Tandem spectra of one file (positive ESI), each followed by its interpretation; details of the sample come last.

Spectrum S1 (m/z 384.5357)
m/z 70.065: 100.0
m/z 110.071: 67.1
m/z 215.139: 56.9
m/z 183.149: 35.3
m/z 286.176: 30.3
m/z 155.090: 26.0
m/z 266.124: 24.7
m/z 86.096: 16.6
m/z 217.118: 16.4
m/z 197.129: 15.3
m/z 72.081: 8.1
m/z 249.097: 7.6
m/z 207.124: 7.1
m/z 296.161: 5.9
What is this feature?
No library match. No formula scored well. Low-mass fragments fit 86.096 C5H12N+, 72.081 C4H10N+, 70.065 C4H8N+. tR 114 s.

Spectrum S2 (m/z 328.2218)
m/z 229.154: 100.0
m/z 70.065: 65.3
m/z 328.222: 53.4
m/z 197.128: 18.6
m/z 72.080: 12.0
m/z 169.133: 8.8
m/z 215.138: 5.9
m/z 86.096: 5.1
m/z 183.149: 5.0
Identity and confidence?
[M+H]+ of C16H29N3O4; a weak lead is Diprotin B, CC(C)CC(NC(=O)C1CCCN1C(=O)C(N)C(C)C)C(=O)O or something close to it. Class: Carboxylic acids and derivatives. Estimated probability 0.52. tR 132 s.
Fragment ions: 70.065 = C4H8N+; 72.080 = C4H10N+; 86.096 = C5H12N+; 169.133 = C9H17N2O+ (loss of C7H13NO3); 197.128 = C10H17N2O2+ (loss of C6H13NO2); 215.138 = C10H19N2O3+ (loss of C6H11NO); 229.154 = C11H21N2O3+ (loss of C5H9NO); 328.222 = precursor
Possible structures for C16H29N3O4 [M+H]+ (probability): Diprotin B, CC(C)CC(NC(=O)C1CCCN1C(=O)C(N)C(C)C)C(=O)O (30%); CCC(C)C(NC(=O)C1CCCN1C(=O)C(N)C(C)C)C(=O)O (11%); other (59%)

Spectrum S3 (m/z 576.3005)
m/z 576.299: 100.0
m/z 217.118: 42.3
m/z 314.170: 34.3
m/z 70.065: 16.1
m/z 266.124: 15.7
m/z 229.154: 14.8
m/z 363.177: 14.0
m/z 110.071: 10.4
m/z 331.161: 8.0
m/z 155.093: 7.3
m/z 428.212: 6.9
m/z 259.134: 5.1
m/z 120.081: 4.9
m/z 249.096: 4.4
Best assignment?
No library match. No formula scored well. Low-mass fragments fit 120.081 C8H10N+, 70.065 C4H8N+. tR 127 s.

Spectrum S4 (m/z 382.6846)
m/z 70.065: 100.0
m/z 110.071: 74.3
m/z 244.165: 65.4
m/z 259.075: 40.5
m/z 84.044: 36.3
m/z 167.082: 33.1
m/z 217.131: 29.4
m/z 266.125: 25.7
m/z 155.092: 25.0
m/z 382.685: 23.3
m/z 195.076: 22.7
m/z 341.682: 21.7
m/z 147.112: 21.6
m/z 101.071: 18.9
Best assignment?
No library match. No formula scored well. Low-mass fragments fit 101.071 C4H9N2O+, 84.044 C4H6NO+, 70.065 C4H8N+. tR 131 s.

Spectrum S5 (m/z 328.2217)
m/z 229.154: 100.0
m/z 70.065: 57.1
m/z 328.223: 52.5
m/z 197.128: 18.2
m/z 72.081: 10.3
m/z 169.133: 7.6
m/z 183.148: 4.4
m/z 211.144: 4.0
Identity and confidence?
[M+H]+ of C16H29N3O4; a weak lead is Diprotin B, CC(C)CC(NC(=O)C1CCCN1C(=O)C(N)C(C)C)C(=O)O or something close to it. Class: Carboxylic acids and derivatives. Estimated probability 0.52. tR 133 s.
Fragment ions: 70.065 = C4H8N+; 72.081 = C4H10N+; 169.133 = C9H17N2O+ (loss of C7H13NO3); 197.128 = C10H17N2O2+ (loss of C6H13NO2); 211.144 = C11H19N2O2+ (loss of C5H11NO2); 229.154 = C11H21N2O3+ (loss of C5H9NO); 328.223 = precursor
Possible structures for C16H29N3O4 [M+H]+ (probability): Diprotin B, CC(C)CC(NC(=O)C1CCCN1C(=O)C(N)C(C)C)C(=O)O (30%); CCC(C)C(NC(=O)C1CCCN1C(=O)C(N)C(C)C)C(=O)O (11%); other (59%)

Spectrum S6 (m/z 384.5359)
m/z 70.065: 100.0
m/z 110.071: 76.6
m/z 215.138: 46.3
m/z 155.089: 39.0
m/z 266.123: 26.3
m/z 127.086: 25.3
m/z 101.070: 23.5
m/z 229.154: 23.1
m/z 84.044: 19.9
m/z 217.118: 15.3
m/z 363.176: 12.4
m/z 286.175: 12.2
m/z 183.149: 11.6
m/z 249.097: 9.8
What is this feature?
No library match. No formula scored well. Low-mass fragments fit 101.070 C4H9N2O+, 70.065 C4H8N+. tR 126 s.

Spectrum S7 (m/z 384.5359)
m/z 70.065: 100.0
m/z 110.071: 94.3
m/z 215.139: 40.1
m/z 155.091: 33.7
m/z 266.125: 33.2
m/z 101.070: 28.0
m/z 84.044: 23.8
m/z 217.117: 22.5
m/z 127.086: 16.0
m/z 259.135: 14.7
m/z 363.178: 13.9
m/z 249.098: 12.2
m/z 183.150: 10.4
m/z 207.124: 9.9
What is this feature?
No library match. No formula scored well. Low-mass fragments fit 101.070 C4H9N2O+, 70.065 C4H8N+. tR 128 s.

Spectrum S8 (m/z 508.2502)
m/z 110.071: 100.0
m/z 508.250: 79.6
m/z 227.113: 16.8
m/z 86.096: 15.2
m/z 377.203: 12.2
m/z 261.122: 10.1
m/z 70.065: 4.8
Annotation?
Ion C22H34N7O7+, likely [M+H]+ of C22H33N7O7; structure open. Class: Polypeptides. A better scan would help confirm this. Estimated probability 0.90. tR 117 s.
Fragment ions: 70.065 = C4H8N+; 86.096 = C5H12N+; 110.071 = C5H8N3+; 261.122 = C14H17N2O3+; 508.250 = precursor
Possible structures for C22H33N7O7 [M+H]+ (probability): CCC(C)C(NC(=O)CNC(=O)C1CCC(=O)N1)C(=O)NC(Cc1cnc[nH]1)C(=O)NC(C)C(=O)O (in silico) (17%); other (83%)

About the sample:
Organism: Burkholderia multivorans
Mass spectrometer: impact II
Medium: LB
Time: 48 h
Extract: solid-phase extraction
Strain: CF2
Project: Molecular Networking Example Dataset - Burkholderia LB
Tags: Burkholderia, ornibactin
Repository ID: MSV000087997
